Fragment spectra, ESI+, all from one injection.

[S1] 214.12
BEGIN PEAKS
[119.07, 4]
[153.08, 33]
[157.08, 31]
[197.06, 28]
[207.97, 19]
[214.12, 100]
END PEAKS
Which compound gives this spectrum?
The ion is C12H17NNaO+. This ion alone may not settle the call. tR 4.7 min.

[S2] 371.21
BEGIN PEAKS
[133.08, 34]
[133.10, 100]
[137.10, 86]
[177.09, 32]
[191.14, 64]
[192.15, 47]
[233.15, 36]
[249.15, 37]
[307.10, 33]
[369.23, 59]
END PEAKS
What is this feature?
Tentative composition C19H31O7+. tR 3.5 min.

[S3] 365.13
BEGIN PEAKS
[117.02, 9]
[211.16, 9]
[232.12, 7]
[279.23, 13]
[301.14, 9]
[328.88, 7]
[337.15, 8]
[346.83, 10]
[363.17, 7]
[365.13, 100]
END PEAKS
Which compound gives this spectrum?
Tentative composition C20H22NaO5+. This ion alone may not settle the call. tR 2.4 min.

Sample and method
Source: Homo sapiens
Mass spectrometer: maXis
Method: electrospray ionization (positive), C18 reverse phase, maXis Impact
Clinical group: healthy
Material: skin swab
Extract: ethanol-water (1:1)
Data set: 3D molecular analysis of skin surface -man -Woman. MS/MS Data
